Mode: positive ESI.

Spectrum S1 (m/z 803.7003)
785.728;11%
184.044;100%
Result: C46H96N2O6P+; most likely C46H95N2O6P as [M+H]+. No structure assigned. A better scan would help confirm this. Observed at 1448 s.

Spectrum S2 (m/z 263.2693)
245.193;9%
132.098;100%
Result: Tentative composition C14H35N2O2+. A better scan would help confirm this. Much of the strong signal is not assigned to this ion. Observed at 1450 s.

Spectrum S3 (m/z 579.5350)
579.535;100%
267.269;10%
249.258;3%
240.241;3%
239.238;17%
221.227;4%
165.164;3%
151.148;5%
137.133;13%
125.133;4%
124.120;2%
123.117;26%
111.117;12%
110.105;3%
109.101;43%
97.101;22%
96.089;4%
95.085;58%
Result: Tentative composition C37H71O4+. Observed at 1452 s.
Peak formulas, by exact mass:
  579.535 C37H71O4+ (precursor)
  267.269 C18H35O+
  249.258 C18H33+
  239.238 C16H31O+
  221.227 C16H29+
  165.164 C12H21+
  151.148 C11H19+
  137.133 C10H17+
  125.133 C9H17+
  123.117 C9H15+
  111.117 C8H15+
  109.101 C8H13+
  97.101 C7H13+
  95.085 C7H11+

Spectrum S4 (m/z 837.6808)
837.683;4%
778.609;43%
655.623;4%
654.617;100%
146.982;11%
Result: Likely the lipid SM 42:1;O2 (C47H95N2O6P, [M+Na]+). Observed at 1454 s.
Peak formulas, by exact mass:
  837.683 C47H95N2NaO6P+ (precursor)
  778.609 C44H86NNaO6P+ (C3H9N lost)
  146.982 C2H5NaO4P+

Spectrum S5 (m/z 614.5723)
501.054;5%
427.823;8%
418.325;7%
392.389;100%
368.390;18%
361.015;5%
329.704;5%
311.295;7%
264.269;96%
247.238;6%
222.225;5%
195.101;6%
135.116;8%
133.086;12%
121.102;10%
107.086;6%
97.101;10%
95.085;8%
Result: Tentative composition C37H76NO5+. Observed at 1457 s.
Peak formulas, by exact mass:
  368.390 C24H50NO+
  311.295 C20H39O2+
  264.269 C18H34N+
  195.101 C11H15O3+
  135.116 C10H15+
  121.102 C9H13+
  107.086 C8H11+
  97.101 C7H13+
  95.085 C7H11+

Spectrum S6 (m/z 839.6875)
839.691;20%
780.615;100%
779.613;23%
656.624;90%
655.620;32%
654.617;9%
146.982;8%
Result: Tentative composition C47H95N2NaO6P+. The selected precursor is its M+2 isotope peak. Observed at 1457 s.

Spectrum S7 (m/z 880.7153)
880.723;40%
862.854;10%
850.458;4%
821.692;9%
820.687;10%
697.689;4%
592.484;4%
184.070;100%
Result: Tentative composition C52H99NO7P+. Observed at 1460 s.

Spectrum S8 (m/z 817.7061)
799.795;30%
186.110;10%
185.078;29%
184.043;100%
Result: Tentatively the lipid SM 42:1;O2 (C47H96N2O6P, [M]+). The selected precursor is its M+2 isotope peak. Observed at 1462 s.

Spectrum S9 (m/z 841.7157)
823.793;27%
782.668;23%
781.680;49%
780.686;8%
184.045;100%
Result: Tentative composition C49H98N2O6P+. A better scan would help confirm this. Observed at 1463 s.

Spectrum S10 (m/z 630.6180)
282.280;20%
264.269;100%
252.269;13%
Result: Tentatively the lipid Cer 42:2;O2 (C42H81NO3, [M+H-H2O]+). Observed at 1468 s.
Peak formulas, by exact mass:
  282.280 C18H36NO+
  264.269 C18H34N+
  252.269 C17H34N+

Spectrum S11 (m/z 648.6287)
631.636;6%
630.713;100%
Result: Tentative composition C42H82NO3+. Another ion of the same compound would help confirm this. Much of the strong signal is not assigned to this ion. Observed at 1469 s.

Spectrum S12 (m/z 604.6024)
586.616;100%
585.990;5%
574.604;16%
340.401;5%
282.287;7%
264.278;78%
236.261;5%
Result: Ion formula C40H78NO2+; adduct and structure open. A better scan would help confirm this. Much of the strong signal is not assigned to this ion. Observed at 1471 s.

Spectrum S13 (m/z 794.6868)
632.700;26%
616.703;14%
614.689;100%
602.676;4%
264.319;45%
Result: Ion formula C48H92NO7+; adduct and structure open. A better scan would help confirm this. Observed at 1473 s.

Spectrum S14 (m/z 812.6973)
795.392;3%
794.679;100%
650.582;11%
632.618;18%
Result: Tentative composition C48H94NO8+. Observed at 1474 s.

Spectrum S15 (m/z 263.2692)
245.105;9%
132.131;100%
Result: Tentative composition C14H35N2O2+. A better scan would help confirm this. Observed at 1477 s.

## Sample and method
Sample origin: Homo sapiens
MS platform: LTQ Velos ETD
This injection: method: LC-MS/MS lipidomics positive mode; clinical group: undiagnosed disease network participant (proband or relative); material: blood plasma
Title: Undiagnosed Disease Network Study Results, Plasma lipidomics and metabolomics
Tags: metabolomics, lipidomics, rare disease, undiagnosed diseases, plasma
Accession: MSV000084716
